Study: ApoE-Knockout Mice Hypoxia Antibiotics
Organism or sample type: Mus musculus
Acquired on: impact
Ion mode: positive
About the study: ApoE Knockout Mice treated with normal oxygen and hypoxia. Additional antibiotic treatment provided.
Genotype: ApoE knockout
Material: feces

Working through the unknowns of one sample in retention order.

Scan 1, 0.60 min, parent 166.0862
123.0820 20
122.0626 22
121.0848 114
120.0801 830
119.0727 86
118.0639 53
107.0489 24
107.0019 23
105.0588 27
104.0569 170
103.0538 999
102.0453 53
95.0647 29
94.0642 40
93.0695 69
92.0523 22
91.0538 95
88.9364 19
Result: [M+H]+ of C9H11NO2; best candidate, uncertain: Phenylalanine, NC(Cc1ccccc1)C(=O)O.
Possible structures for C9H11NO2 [M+H]+ (probability): Phenylalanine, NC(Cc1ccccc1)C(=O)O (66%) | none of these (34%)
Annotated peaks: 91.0538 = C7H7+ loss of C2H5NO2 | 93.0695 = C7H9+ loss of C2H3NO2 | 94.0642 = C6H8N+ loss of C3H4O2 | 103.0538 = C8H7+ loss of CH5NO2 | 120.0801 = C8H10N+ loss of CH2O2

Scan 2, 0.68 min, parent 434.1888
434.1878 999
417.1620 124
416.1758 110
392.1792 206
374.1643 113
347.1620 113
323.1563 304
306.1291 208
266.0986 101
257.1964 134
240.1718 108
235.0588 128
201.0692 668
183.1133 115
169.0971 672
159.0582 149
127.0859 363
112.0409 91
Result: Ion C17H32N5O4S2+, likely [M+H]+ of C17H31N5O4S2; structure open. This scan alone may not settle the call.
Annotated peaks: 127.0859 = C6H11N2O+ | 159.0582 = C6H11N2OS+ | 169.0971 = C8H13N2O2+ | 183.1133 = C9H15N2O2+ | 235.0588 = C10H9N3O4+• | 257.1964 = C12H25N4O2+ loss of C5H7NO2S2 | 266.0986 = C9H20N3O2S2+ loss of C8H12N2O2 | 306.1291 = C12H24N3O2S2+ loss of C5H8N2O2 | 323.1563 = C12H27N4O2S2+ loss of C5H5NO2 | 347.1620 = C13H25N5O4S+• | 392.1792 = C15H30N5O3S2+ loss of C2H2O | 416.1758 = C17H30N5O3S2+ loss of H2O | 417.1620 = C17H29N4O4S2+ loss of NH3 | 434.1878 = C17H32N5O4S2+ precursor

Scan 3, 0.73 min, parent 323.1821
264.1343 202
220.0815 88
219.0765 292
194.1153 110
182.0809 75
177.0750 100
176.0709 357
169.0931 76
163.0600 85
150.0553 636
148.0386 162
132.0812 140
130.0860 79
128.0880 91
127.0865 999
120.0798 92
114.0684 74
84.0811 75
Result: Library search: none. Candidate ion formulas, none certain: C14H23N6O3+ (78% of fragment height). Low-mass fragments fit 127.0865 C6H11N2O+, 84.0811 C5H10N+.

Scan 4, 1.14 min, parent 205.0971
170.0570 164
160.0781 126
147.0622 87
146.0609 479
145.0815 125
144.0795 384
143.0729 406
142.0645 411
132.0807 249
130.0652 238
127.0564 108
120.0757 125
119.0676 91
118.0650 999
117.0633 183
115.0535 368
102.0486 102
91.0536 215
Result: Ion C11H13N2O2+, likely [M+H]+ of C11H12N2O2; structure open. This scan alone may not settle the call.
Possible structures for C11H12N2O2 [M+H]+ (probability): Tryptophan, NC(Cc1c[nH]c2ccccc12)C(=O)O (30%) | none of these (70%)
Annotated peaks: 91.0536 = C7H7+ loss of C4H6N2O2 | 115.0535 = C9H7+ loss of C2H6N2O2 | 118.0650 = C8H8N+ loss of C3H5NO2 | 130.0652 = C9H8N+ loss of C2H5NO2 | 132.0807 = C9H10N+ loss of C2H3NO2 | 142.0645 = C10H8N+ loss of CH5NO2 | 143.0729 = C10H9N+•

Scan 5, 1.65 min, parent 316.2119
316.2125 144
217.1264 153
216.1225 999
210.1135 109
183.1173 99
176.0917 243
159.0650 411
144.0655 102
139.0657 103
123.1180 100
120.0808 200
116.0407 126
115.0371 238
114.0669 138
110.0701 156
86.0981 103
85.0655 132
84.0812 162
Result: [M+H]+ of C16H29NO5; best candidate, uncertain: COC(=O)CCC(=O)OCCN1C(C)(C)CC(O)CC1(C)C.
Possible structures for C16H29NO5 [M+H]+ (probability): COC(=O)CCC(=O)OCCN1C(C)(C)CC(O)CC1(C)C (58%) | C=C(CC(=O)OC)OOCCN1C(C)(C)CC(O)CC1(C)C (11%) | none of these (31%)
Annotated peaks: 84.0812 = C5H10N+ | 85.0655 = C5H9O+ | 120.0808 = C8H10N+ loss of C8H20O5 | 144.0655 = C6H10NO3+ loss of C10H20O2 | 159.0650 = C7H11O4+ loss of C9H19NO | 176.0917 = C7H14NO4+ loss of C9H16O | 183.1173 = C14H15+ loss of C2H15NO5 | 216.1225 = C10H18NO4+ loss of C6H12O | 316.2125 = C16H30NO5+ precursor

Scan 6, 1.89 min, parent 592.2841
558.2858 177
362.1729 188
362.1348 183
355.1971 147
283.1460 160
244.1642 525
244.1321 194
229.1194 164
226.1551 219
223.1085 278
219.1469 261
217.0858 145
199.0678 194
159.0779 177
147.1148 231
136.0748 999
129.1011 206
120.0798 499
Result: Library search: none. No confident formula. Low-mass fragments fit 120.0798 C8H10N+.

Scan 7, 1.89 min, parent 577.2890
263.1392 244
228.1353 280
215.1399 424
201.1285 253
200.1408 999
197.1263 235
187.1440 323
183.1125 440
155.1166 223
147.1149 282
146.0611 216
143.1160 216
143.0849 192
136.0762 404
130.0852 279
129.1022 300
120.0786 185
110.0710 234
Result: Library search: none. No confident formula. Low-mass fragments fit 143.0849 C11H11+, 136.0762 C8H10NO+, 129.1022 C6H13N2O+, 110.0710 C5H8N3+.

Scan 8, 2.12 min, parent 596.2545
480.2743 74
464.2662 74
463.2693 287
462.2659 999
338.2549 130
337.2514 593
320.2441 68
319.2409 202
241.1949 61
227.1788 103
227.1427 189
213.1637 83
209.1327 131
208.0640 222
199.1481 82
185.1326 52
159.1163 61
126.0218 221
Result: Tentatively 3-Sulfocholyltaurine, CC(CCC(=O)NCCS(=O)(=O)O)C1CCC2C3C(O)CC4CC(OS(=O)(=O)O)CCC4(C)C3CC(O)C12C or a related isomer (C26H45NO10S2, [M+H]+). Likely class: Steroids and steroid derivatives.
Possible structures for C26H45NO10S2 [M+H]+ (probability): 3-Sulfocholyltaurine, CC(CCC(=O)NCCS(=O)(=O)O)C1CCC2C3C(O)CC4CC(OS(=O)(=O)O)CCC4(C)C3CC(O)C12C (40%) | CC(CCC(=O)NCCS(=O)(=O)O)C1CCC2C3C(OS(=O)(=O)O)CC4CC(O)CCC4(C)C3CC(O)C12C (13%) | CC(CCC(=O)NCCS(=O)(=O)O)C1CCC2C3C(OS(=O)(=O)O)C(O)C4CC(O)CCC4(C)C3CCC12C (6%) | none of these (41%)
Annotated peaks: 126.0218 = C2H8NO3S+ | 159.1163 = C12H15+ | 185.1326 = C14H17+ | 199.1481 = C15H19+ | 208.0640 = C7H14NO4S+ | 209.1327 = C16H17+ | 213.1637 = C16H21+ | 227.1427 = C16H19O+ | 227.1788 = C17H23+ | 241.1949 = C18H25+ | 319.2409 = C24H31+ | 337.2514 = C24H33O+

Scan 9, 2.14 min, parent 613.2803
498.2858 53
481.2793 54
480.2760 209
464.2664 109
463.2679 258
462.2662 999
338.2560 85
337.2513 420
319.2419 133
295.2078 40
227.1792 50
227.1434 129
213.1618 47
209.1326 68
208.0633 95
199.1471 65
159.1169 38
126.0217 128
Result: Tentatively 3-Sulfocholyltaurine, CC(CCC(=O)NCCS(=O)(=O)O)C1CCC2C3C(O)CC4CC(OS(=O)(=O)O)CCC4(C)C3CC(O)C12C or a related isomer (C26H45NO10S2, [M+NH4]+). Likely class: Steroids and steroid derivatives.
Possible structures for C26H45NO10S2 [M+NH4]+ (probability): 3-Sulfocholyltaurine, CC(CCC(=O)NCCS(=O)(=O)O)C1CCC2C3C(O)CC4CC(OS(=O)(=O)O)CCC4(C)C3CC(O)C12C (28%) | CC(CCC(=O)NCCS(=O)(=O)O)C1CCC2C3C(OS(=O)(=O)O)CC4CC(O)CCC4(C)C3CC(O)C12C (14%) | CC(CCC(=O)NCCS(=O)(=O)O)C1CCC2C3C(O)CC4CC(O)CCC4(C)C3CC(OS(=O)(=O)O)C12C (in silico) (3%) | none of these (55%)
Annotated peaks: 126.0217 = C2H8NO3S+ | 199.1471 = C15H19+ | 208.0633 = C7H14NO4S+ | 227.1434 = C16H19O+ | 227.1792 = C17H23+ | 295.2078 = C18H31OS+ | 464.2664 = C22H42NO7S+ loss of C4H7NO3S

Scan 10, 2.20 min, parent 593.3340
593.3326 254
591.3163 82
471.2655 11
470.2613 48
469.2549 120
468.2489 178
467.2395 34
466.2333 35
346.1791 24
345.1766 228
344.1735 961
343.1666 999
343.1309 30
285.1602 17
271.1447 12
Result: Ion C33H45N4O6+, likely [M+H]+ of C33H44N4O6; structure open. Likely class: Tetrapyrroles and derivatives.
Possible structures for C33H44N4O6 [M+H]+ (probability): CCC1=C(C)C(=O)NC1CC1=NC(=Cc2[nH]c(CC3NC(=O)C(CC)C3C)c(C)c2CCC(=O)O)C(CCC(=O)O)=C1C (in silico) (12%) | CCC=C(C)C(Cc1[nH]c(C=C2N=C(CC3NC(=O)C(C)=C3CC)C(C)=C2CCC(=O)O)c(CCC(=O)O)c1C)NC=O (4%) | none of these (84%)
Annotated peaks: 343.1666 = C19H23N2O4+ | 468.2489 = C26H34N3O5+ loss of C7H11NO | 469.2549 = C26H35N3O5+• | 593.3326 = C33H45N4O6+ precursor

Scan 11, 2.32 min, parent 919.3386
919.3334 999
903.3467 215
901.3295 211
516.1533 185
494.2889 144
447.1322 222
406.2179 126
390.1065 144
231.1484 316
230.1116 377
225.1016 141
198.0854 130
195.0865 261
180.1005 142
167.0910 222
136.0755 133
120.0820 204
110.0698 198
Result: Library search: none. No confident formula. Precursor loses H2O to 901.3295. Low-mass fragments fit 136.0755 C8H10NO+.

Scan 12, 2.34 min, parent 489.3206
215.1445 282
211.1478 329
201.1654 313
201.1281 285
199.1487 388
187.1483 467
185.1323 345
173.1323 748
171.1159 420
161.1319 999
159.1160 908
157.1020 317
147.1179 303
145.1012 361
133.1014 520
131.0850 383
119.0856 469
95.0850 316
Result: Ion C29H45O6+, likely [M+H]+ of C29H44O6; structure open.
Possible structures for C29H44O6 [M+H]+ (probability): CC1(C)CCC2(C(=O)O)CCC3=C(CCC4C3(C)CCC3C4(C)CC(O)C(O)C3(C)C(=O)O)C2C1 (28%) | none of these (72%)
Annotated peaks: 95.0850 = C7H11+ | 119.0856 = C9H11+ | 131.0850 = C10H11+ | 133.1014 = C10H13+ | 145.1012 = C11H13+ | 159.1160 = C12H15+ | 161.1319 = C12H17+ | 171.1159 = C13H15+ | 173.1323 = C13H17+ | 185.1323 = C14H17+ | 187.1483 = C14H19+ | 199.1487 = C15H19+ | 201.1281 = C14H17O+ | 211.1478 = C16H19+

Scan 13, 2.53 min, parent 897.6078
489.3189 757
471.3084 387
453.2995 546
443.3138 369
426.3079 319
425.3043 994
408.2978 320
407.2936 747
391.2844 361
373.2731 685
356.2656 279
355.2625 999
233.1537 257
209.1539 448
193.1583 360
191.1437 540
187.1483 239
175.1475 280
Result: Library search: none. No confident formula.

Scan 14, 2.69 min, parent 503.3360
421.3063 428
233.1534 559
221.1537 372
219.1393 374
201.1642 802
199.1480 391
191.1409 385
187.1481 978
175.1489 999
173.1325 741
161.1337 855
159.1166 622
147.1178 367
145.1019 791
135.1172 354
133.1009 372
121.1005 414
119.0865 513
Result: [M+H]+ of C30H46O6; probably ilexgeninA, CC1CCC2(C(=O)O)CCC3(C)C(=CCC4C5(C)CCC(O)C(C)(C(=O)O)C5CCC43C)C2C1(C)O or a near isomer. Likely class: Prenol lipids.
Possible structures for C30H46O6 [M+H]+ (probability): ilexgeninA, CC1CCC2(C(=O)O)CCC3(C)C(=CCC4C5(C)CCC(O)C(C)(C(=O)O)C5CCC43C)C2C1(C)O (11%) | 16-Hydroxygypsogenic acid, CC1(C)CCC2(C(=O)O)C(O)CC3(C)C(=CCC4C5(C)CCC(O)C(C)(C(=O)O)C5CCC43C)C2C1 (5%) | none of these (84%)
Annotated peaks: 121.1005 = C9H13+ | 133.1009 = C10H13+ | 135.1172 = C10H15+ | 145.1019 = C11H13+ | 159.1166 = C12H15+ | 173.1325 = C13H17+ | 175.1489 = C13H19+ | 187.1481 = C14H19+ | 199.1480 = C15H19+ | 201.1642 = C15H21+ | 221.1537 = C14H21O2+ | 233.1534 = C15H21O2+

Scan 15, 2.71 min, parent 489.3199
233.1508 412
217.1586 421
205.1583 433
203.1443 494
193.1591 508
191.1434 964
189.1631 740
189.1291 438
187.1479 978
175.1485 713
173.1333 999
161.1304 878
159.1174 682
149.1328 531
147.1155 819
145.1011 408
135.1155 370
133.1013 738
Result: Ion C29H45O6+, likely [M+H]+ of C29H44O6; structure open.
Possible structures for C29H44O6 [M+H]+ (probability): CC1(C)CCC2(C(=O)O)CCC3=C(CCC4C3(C)CCC3C4(C)CC(O)C(O)C3(C)C(=O)O)C2C1 (15%) | none of these (85%)
Annotated peaks: 133.1013 = C10H13+ | 145.1011 = C11H13+ | 149.1328 = C11H17+ | 159.1174 = C12H15+ | 175.1485 = C13H19+ | 187.1479 = C14H19+ | 189.1631 = C14H21+ | 191.1434 = C13H19O+ | 193.1591 = C13H21O+ | 205.1583 = C14H21O+ | 217.1586 = C15H21O+

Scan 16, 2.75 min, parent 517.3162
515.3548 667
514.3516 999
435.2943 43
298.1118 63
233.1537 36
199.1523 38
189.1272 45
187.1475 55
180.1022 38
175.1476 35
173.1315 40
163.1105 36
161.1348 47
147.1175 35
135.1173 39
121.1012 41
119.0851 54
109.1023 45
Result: Tentative composition C30H45O7+. Much of the strong signal is not assigned to this ion.

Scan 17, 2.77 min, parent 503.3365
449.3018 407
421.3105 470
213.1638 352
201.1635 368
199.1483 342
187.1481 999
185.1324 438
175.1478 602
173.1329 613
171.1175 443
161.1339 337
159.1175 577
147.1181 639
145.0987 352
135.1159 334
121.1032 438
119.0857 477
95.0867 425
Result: Tentatively ilexgeninA, CC1CCC2(C(=O)O)CCC3(C)C(=CCC4C5(C)CCC(O)C(C)(C(=O)O)C5CCC43C)C2C1(C)O or a related isomer (C30H46O6, [M+H]+). Likely class: Prenol lipids.
Annotated peaks: 119.0857 = C9H11+ | 135.1159 = C10H15+ | 159.1175 = C12H15+ | 171.1175 = C13H15+ | 173.1329 = C13H17+ | 175.1478 = C13H19+ | 185.1324 = C14H17+ | 187.1481 = C14H19+ | 199.1483 = C15H19+ | 201.1635 = C15H21+ | 213.1638 = C16H21+ | 421.3105 = C29H41O2+ loss of CH6O4

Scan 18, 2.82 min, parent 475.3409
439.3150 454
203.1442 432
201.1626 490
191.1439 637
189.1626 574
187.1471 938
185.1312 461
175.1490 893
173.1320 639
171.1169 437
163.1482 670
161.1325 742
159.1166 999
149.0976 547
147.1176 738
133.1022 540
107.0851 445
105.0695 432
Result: Ion C29H47O5+, likely [M+H]+ of C29H46O5; structure open.
Annotated peaks: 105.0695 = C8H9+ | 107.0851 = C8H11+ | 147.1176 = C11H15+ | 159.1166 = C12H15+ | 161.1325 = C12H17+ | 163.1482 = C12H19+ | 171.1169 = C13H15+ | 173.1320 = C13H17+ | 187.1471 = C14H19+ | 189.1626 = C14H21+ | 201.1626 = C15H21+

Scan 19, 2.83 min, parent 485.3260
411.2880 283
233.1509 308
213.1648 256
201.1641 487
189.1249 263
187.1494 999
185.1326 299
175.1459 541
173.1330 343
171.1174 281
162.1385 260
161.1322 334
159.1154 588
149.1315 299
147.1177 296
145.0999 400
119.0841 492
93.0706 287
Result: Ion formula C30H45O5+; adduct and structure open. This scan alone may not settle the call.

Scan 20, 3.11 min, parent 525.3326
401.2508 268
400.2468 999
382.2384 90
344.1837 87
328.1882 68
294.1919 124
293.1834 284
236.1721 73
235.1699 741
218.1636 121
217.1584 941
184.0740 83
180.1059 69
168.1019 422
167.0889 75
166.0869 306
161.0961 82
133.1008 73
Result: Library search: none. No confident formula. Low-mass fragments fit 166.0869 C9H12NO2+, 133.1008 C10H13+.

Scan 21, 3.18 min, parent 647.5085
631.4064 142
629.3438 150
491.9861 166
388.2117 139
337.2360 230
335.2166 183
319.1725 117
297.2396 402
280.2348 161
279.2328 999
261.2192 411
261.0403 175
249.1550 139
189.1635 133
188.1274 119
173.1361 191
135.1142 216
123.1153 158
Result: Tentative composition C36H71O9+. This scan alone may not settle the call.

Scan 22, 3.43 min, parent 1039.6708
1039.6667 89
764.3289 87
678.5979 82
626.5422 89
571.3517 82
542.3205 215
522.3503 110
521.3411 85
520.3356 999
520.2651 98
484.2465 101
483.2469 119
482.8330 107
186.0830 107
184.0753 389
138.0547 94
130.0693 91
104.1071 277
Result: Tentative composition C52H101N2O14P2+. This scan alone may not settle the call. Much of the strong signal is not assigned to this ion.

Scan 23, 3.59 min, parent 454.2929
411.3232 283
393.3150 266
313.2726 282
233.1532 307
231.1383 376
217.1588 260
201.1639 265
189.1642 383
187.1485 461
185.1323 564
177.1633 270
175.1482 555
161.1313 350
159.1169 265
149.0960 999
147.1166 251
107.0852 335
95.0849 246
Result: Likely the lipid PE O-16:0 (C21H44NO7P, [M+H]+). This scan alone may not settle the call.
Annotated peaks: 95.0849 = C7H11+ | 107.0852 = C8H11+ | 147.1166 = C11H15+ | 149.0960 = C10H13O+ | 159.1169 = C12H15+ | 175.1482 = C13H19+ | 177.1633 = C13H21+ | 185.1323 = C14H17+ | 187.1485 = C14H19+ | 189.1642 = C14H21+ | 201.1639 = C15H21+ | 217.1588 = C15H21O+ | 231.1383 = C15H19O2+ | 233.1532 = C15H21O2+ | 313.2726 = C19H37O3+ loss of C2H8NO4P

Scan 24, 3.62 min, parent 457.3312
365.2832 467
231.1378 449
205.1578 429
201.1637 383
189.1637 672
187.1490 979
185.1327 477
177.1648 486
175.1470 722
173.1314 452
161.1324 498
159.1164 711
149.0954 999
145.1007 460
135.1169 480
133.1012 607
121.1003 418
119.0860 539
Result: Ion C29H45O4+, likely [M+H]+ of C29H44O4; structure open.
Possible structures for C29H44O4 [M+H]+ (probability): 30-Norhederagenin, C=C1CCC2(C(=O)O)CCC3(C)C(=CCC4C5(C)CCC(O)C(C)(CO)C5CCC43C)C2C1 (11%) | CC(C)=CCCC1=C2C(CC3(C)C2CC(O)C2C4(C)CCC(O)C(C)C4CCC23C)OC1=O (4%) | none of these (85%)
Annotated peaks: 119.0860 = C9H11+ | 121.1003 = C9H13+ | 133.1012 = C10H13+ | 135.1169 = C10H15+ | 145.1007 = C11H13+ | 149.0954 = C10H13O+ | 159.1164 = C12H15+ | 161.1324 = C12H17+ | 173.1314 = C13H17+ | 175.1470 = C13H19+ | 185.1327 = C14H17+ | 189.1637 = C14H21+ | 201.1637 = C15H21+ | 205.1578 = C14H21O+ | 231.1378 = C15H19O2+ | 365.2832 = C26H37O+ loss of C3H8O3

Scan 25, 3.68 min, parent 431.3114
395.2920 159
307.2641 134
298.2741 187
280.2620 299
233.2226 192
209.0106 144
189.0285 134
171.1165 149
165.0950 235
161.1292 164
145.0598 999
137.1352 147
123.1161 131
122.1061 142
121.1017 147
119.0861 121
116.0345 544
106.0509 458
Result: Tentatively N-3-hydroxy-13-methyl-hexadecanoyl glycyl-serine, CC(C)CCCCCCCCCCCC(O)CC(=O)NCC(=O)NC(CO)C(=O)O or a related isomer (C22H42N2O6, [M+H]+). Likely class: Carboxylic acids and derivatives. This scan alone may not settle the call.
Possible structures for C22H42N2O6 [M+H]+ (probability): N-3-hydroxy-13-methyl-hexadecanoyl glycyl-serine, CC(C)CCCCCCCCCCCC(O)CC(=O)NCC(=O)NC(CO)C(=O)O (55%) | CCCCCCCCCCCCCCC(O)CC(=O)NCC(=O)NC(CO)C(=O)O (in silico) (3%) | none of these (42%)
Annotated peaks: 116.0345 = C4H6NO3+ | 119.0861 = C9H11+ | 121.1017 = C9H13+ | 123.1161 = C9H15+ | 145.0598 = C5H9N2O3+ | 161.1292 = C7H17N2O2+ | 171.1165 = C13H15+ | 233.2226 = C12H29N2O2+ loss of C10H14O4 | 280.2620 = C18H34NO+ loss of C4H9NO5 | 298.2741 = C18H36NO2+ loss of C4H7NO4 | 307.2641 = C20H35O2+ loss of C2H8N2O4 | 395.2920 = C22H39N2O4+ loss of 2 H2O
